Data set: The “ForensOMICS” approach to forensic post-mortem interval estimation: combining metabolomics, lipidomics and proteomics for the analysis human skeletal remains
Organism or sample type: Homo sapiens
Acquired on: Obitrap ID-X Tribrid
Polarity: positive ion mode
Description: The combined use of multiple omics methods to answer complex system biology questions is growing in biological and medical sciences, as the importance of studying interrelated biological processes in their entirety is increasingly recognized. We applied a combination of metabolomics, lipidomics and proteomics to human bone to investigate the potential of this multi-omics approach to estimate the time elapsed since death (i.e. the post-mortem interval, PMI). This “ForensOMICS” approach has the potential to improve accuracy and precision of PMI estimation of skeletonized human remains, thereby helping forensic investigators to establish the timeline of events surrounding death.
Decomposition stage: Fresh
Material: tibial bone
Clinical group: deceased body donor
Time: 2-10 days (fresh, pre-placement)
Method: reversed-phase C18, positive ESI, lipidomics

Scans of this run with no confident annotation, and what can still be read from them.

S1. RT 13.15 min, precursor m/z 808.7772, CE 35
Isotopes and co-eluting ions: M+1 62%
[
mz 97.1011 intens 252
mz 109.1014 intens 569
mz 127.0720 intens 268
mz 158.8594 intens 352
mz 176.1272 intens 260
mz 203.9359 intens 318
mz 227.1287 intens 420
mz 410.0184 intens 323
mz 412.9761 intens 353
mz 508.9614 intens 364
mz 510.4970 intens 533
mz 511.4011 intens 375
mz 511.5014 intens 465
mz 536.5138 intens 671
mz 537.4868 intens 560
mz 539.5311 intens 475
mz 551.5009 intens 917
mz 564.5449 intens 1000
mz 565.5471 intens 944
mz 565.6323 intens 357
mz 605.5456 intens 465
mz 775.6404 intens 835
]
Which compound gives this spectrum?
Ion formula probably C51H102NO5+.

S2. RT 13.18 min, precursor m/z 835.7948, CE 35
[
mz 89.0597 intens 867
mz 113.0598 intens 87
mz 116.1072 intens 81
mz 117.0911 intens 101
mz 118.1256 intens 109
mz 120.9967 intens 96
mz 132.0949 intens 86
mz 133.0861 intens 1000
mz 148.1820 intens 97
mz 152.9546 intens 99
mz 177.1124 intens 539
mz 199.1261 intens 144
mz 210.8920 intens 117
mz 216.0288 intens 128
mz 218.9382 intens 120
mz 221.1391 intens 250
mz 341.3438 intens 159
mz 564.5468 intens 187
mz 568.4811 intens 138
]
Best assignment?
Ion formula probably C53H104NO5+. The spectrum may be mixed.

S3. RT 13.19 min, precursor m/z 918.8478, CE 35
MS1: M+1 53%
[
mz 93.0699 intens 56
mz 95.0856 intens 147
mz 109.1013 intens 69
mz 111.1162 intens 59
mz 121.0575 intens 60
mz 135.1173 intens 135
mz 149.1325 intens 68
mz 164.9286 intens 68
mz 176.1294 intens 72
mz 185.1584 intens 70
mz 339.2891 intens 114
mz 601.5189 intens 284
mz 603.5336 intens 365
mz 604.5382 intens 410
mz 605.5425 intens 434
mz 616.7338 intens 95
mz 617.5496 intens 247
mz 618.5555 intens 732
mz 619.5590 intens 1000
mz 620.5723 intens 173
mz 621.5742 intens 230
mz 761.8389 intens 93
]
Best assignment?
The ion is C58H112NO6+.

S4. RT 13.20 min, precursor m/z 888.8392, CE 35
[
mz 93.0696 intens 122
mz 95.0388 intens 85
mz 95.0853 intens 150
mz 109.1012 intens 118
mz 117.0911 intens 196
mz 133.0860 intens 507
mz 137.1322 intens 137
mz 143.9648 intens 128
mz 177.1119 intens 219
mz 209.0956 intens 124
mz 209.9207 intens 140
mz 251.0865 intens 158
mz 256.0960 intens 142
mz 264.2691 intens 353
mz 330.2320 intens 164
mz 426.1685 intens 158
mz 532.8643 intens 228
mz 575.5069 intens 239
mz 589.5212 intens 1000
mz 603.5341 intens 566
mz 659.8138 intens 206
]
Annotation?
Ion formula probably C57H110NO5+. A better scan would help confirm this. The spectrum may be mixed.
Peaks:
  603.5341 C39H71O4+
  589.5212 C38H69O4+
  264.2691 C18H34N+
  209.0956 C15H13O+
  137.1322 C10H17+
  117.0911 C6H13O2+
  109.1012 C8H13+
  95.0853 C7H11+
  93.0696 C7H9+

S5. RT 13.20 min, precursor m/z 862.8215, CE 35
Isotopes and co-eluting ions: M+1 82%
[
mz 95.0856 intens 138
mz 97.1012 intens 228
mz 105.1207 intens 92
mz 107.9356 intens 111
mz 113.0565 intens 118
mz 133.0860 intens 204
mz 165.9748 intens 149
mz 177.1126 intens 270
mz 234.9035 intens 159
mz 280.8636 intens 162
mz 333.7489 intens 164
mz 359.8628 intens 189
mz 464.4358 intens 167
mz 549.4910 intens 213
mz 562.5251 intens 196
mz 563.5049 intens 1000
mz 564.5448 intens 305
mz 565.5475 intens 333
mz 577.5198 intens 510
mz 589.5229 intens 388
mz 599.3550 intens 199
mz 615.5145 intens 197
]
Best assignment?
Ion formula probably C55H108NO5+. A better scan would help confirm this.

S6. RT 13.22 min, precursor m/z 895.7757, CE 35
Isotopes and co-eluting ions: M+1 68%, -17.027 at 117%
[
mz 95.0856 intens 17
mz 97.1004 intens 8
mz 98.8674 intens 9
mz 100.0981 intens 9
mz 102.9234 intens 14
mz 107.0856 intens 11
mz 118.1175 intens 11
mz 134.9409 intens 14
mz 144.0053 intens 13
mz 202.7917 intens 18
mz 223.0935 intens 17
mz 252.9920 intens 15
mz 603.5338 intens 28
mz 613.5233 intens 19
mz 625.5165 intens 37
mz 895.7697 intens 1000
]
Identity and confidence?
Fragments with one fitting formula: 107.0856 C8H11+, 95.0856 C7H11+.

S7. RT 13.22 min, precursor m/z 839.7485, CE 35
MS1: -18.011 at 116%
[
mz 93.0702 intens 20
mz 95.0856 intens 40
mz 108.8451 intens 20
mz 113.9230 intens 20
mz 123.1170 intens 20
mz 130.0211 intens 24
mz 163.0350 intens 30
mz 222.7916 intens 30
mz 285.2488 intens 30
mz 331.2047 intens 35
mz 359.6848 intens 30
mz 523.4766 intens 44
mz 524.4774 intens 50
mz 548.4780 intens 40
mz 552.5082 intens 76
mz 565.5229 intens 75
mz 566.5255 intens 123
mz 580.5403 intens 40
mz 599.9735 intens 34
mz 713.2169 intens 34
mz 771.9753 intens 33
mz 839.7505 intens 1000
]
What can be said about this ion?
Ion formula probably C53H100NaO5+. This ion alone may not settle the call.

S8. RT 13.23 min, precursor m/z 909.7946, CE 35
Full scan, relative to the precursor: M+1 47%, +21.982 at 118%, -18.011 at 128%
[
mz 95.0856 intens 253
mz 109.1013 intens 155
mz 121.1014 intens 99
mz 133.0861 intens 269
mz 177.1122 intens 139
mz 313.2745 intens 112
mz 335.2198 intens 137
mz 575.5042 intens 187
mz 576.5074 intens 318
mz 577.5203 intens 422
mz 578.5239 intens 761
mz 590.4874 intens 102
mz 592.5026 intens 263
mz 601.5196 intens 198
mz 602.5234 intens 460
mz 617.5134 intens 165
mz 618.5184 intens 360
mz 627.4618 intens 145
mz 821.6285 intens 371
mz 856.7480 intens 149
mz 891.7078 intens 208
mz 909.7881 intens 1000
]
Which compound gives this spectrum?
Ion formula probably C57H106NaO6+.
Peaks:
  909.7881 precursor
  627.4618 C37H64NaO6+
  577.5203 C37H69O4+
  575.5042 C37H67O4+
  335.2198 C18H32NaO4+
  313.2745 C19H37O3+
  121.1014 C9H13+
  109.1013 C8H13+
  95.0856 C7H11+

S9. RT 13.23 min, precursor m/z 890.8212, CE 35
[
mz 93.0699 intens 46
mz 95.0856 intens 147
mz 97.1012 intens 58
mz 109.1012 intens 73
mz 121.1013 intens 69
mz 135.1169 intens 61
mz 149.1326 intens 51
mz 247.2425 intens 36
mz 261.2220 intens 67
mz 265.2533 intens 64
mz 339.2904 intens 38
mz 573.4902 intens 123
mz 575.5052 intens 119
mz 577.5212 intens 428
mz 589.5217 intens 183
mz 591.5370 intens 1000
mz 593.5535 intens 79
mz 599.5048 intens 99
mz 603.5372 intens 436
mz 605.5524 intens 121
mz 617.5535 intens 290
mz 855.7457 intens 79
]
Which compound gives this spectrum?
Ion formula probably C56H108NO6+. The spectrum may be mixed.
Peaks:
  617.5535 C40H73O4+
  605.5524 C39H73O4+
  603.5372 C39H71O4+
  591.5370 C38H71O4+
  589.5217 C38H69O4+
  577.5212 C37H69O4+
  575.5052 C37H67O4+
  265.2533 C18H33O+
  261.2220 C18H29O+
  149.1326 C11H17+
  135.1169 C10H15+
  121.1013 C9H13+
  109.1012 C8H13+
  97.1012 C7H13+
  95.0856 C7H11+
  93.0699 C7H9+

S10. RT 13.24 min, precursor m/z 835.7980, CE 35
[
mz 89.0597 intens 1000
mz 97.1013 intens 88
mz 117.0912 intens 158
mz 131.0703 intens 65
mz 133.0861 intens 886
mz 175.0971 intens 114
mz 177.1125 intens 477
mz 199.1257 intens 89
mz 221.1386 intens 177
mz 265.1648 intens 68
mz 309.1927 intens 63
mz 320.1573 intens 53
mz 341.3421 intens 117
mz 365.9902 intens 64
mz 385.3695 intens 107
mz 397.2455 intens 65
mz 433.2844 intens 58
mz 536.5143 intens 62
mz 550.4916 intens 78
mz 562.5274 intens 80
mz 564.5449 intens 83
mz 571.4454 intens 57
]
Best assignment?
Ion formula probably C53H104NO5+. The spectrum may be mixed.

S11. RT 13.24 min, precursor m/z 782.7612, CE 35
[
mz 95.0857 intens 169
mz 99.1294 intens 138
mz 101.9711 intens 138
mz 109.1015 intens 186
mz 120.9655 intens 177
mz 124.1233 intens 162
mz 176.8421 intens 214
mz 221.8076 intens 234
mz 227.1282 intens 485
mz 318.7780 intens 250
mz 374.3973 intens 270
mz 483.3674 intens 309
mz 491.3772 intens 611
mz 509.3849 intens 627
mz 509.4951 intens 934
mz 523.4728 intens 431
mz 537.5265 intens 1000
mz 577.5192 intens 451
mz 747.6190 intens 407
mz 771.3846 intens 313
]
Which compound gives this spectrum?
Ion C49H100NO5+, likely [M+NH4]+ of C49H96O5; structure open. Much of the strong signal is not assigned to this ion.

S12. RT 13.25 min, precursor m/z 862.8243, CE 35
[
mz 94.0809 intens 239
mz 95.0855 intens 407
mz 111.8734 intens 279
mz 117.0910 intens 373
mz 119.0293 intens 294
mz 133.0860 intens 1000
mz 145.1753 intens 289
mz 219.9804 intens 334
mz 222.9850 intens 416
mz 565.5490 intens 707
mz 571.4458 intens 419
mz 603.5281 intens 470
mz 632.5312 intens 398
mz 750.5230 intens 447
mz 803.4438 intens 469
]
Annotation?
Ion formula probably C55H108NO5+. A better scan would help confirm this. Much of the strong signal is not assigned to this ion. The spectrum may be mixed.

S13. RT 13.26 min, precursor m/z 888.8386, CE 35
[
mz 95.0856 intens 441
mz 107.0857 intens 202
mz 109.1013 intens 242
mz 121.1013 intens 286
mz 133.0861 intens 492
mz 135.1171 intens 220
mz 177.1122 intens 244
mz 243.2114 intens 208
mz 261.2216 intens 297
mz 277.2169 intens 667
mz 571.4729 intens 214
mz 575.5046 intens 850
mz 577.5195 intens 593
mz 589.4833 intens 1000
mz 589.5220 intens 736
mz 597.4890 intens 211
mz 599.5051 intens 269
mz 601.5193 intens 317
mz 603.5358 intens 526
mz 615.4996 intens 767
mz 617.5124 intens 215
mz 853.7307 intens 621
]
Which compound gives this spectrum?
Ion formula probably C57H110NO5+. A better scan would help confirm this.
Peaks:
  603.5358 C39H71O4+
  589.5220 C38H69O4+
  577.5195 C37H69O4+
  575.5046 C37H67O4+
  277.2169 C18H29O2+
  261.2216 C18H29O+
  243.2114 C18H27+
  135.1171 C10H15+
  121.1013 C9H13+
  109.1013 C8H13+
  107.0857 C8H11+
  95.0856 C7H11+
Possible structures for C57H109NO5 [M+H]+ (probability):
  CCCCCCCCCCCCCC=CC(O)C(CO)NC(=O)CCCCCCCC=CCCCCCCCCCCCOC(=O)CCCCCCCCCCCCCCCCC, p=7%
  CCCCCCCCCCCCCC=CC(O)C(CO)NC(=O)CCCCCCCC=CCCCCCCCCCOC(=O)CCCCCCCCCCCCCCCCCCC, p=3%
  CCCCCCCCCCCCCC=CC(O)C(CO)NC(=O)CCCCCCCCCC=CCCCCCCOC(=O)CCCCCCCCCCCCCCCCCCCC, p=3%
  CCCCCCCCCCCCCC=CC(O)C(CO)NC(=O)CCCCCCCCCC=CCCCCCCCCOC(=O)CCCCCCCCCCCCCCCCCC, p=3%
  CCCCCCCCCCCCCC=CC(O)C(CO)NC(=O)CCCCCCCCCC=CCCCCCCCCCCCOC(=O)CCCCCCCCCCCCCCC, p=3%
  none of these, p=81%

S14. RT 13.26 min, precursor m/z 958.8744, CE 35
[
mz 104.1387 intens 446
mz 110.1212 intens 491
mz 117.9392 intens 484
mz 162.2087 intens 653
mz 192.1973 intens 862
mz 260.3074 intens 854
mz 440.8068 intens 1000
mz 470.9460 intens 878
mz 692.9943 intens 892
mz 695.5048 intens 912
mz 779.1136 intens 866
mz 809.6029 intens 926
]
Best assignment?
Ion formula probably C61H114NO6+. The selected precursor is its M+2 isotope peak.

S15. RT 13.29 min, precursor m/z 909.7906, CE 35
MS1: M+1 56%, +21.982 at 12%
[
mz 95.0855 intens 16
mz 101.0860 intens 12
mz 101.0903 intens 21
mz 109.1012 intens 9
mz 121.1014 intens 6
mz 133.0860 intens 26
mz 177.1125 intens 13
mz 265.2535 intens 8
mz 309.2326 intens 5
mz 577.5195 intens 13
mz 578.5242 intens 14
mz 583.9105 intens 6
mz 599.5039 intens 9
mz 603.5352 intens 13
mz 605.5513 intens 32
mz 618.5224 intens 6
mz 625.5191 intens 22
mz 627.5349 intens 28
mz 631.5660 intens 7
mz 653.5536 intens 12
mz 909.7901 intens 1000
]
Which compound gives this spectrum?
Ion C57H106NaO6+, likely [M+Na]+ of C57H106O6; structure open. Likely class: Glycerolipids.
Peaks:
  909.7901 precursor
  625.5191 C39H70NaO4+
  605.5513 C39H73O4+
  265.2535 C18H33O+
  121.1014 C9H13+
  109.1012 C8H13+
  95.0855 C7H11+

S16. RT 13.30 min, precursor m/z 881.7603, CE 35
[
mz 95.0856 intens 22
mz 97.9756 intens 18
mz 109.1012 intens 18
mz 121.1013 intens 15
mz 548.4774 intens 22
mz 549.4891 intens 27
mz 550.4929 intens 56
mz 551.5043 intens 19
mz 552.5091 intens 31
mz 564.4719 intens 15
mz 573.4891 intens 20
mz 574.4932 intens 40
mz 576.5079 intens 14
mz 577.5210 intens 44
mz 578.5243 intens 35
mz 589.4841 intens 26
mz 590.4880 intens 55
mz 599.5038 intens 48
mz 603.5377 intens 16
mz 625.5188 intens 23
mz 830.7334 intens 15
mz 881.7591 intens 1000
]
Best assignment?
Ion formula probably C57H101O6+. A better scan would help confirm this. The spectrum may be mixed.
Peaks:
  881.7591 precursor
  830.7334 C53H98O6+•
  625.5188 C41H69O4+
  603.5377 C39H71O4+
  599.5038 C39H67O4+
  589.4841 C37H65O5+
  577.5210 C37H69O4+
  573.4891 C37H65O4+
  551.5043 C35H67O4+
  549.4891 C35H65O4+
  121.1013 C9H13+
  109.1012 C8H13+
  95.0856 C7H11+

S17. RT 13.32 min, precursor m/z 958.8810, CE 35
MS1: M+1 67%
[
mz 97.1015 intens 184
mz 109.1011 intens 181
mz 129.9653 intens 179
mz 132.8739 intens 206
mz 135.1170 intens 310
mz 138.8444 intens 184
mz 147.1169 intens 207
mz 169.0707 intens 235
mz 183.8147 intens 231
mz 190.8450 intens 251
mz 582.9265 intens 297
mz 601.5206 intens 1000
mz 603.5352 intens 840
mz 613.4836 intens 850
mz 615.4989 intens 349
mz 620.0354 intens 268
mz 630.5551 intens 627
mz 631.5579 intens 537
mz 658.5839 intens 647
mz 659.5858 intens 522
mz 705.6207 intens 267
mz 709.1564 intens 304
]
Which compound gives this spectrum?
The ion is C61H116NO6+.

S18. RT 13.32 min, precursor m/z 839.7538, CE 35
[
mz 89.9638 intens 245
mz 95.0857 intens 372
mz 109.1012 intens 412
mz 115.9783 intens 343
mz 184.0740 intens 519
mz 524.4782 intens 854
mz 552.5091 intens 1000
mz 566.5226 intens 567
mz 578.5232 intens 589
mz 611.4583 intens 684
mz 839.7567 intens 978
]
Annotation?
Fragments with one fitting formula: 109.1012 C8H13+, 95.0857 C7H11+.

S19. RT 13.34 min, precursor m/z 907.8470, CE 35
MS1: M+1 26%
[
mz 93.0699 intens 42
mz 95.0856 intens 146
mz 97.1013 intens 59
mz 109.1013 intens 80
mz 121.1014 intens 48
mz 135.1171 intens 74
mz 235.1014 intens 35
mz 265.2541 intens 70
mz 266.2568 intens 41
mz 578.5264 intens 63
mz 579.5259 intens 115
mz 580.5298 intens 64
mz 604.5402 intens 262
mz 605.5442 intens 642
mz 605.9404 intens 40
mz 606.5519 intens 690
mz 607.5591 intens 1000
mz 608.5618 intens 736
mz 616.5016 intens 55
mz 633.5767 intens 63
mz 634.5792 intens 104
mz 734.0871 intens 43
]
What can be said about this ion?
The ion is C56H111N2O6+. This ion alone may not settle the call.

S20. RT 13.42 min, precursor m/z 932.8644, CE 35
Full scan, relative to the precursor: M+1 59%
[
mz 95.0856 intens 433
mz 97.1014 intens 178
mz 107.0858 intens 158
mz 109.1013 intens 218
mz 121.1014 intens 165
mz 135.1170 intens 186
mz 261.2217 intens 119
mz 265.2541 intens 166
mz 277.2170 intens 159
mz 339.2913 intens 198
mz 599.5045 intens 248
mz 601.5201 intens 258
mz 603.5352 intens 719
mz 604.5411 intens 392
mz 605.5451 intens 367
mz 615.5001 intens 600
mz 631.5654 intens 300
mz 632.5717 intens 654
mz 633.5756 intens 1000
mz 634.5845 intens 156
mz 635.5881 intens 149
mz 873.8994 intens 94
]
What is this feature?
The ion is C59H114NO6+. Likely class: Glycerolipids.
Peaks:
  632.5717 C41H76O4+•
  631.5654 C41H75O4+
  604.5411 C39H72O4+•
  603.5352 C39H71O4+
  339.2913 C24H37N+•
  277.2170 C18H29O2+
  261.2217 C18H29O+
  135.1170 C10H15+
  121.1014 C9H13+
  109.1013 C8H13+
  107.0858 C8H11+
  97.1014 C7H13+
  95.0856 C7H11+

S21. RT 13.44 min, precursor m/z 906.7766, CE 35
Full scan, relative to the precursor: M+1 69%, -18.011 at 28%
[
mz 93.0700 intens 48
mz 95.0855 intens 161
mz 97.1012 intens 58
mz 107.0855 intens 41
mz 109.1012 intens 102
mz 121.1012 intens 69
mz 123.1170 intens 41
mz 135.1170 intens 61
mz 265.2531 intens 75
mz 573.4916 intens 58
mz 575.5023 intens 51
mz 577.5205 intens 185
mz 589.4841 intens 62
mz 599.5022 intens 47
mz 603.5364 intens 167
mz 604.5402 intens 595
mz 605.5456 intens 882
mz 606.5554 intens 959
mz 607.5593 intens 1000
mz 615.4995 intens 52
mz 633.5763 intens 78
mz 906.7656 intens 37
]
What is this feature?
Ion formula probably C55H104NO8+. A better scan would help confirm this.

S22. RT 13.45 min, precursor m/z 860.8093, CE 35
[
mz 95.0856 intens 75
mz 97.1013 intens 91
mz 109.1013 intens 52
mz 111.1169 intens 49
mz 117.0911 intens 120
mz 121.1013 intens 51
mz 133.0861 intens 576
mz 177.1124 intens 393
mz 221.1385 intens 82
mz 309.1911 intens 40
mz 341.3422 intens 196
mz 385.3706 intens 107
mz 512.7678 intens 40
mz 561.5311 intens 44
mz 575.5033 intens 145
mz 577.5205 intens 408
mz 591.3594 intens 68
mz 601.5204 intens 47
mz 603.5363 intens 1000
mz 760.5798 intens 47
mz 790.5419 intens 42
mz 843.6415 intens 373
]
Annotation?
Ion formula probably C55H106NO5+. The spectrum may be mixed.
Peaks:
  603.5363 C39H71O4+
  577.5205 C37H69O4+
  575.5033 C37H67O4+
  385.3706 C27H47N+•
  341.3422 C22H45O2+
  121.1013 C9H13+
  117.0911 C6H13O2+
  111.1169 C8H15+
  109.1013 C8H13+
  97.1013 C7H13+
  95.0856 C7H11+
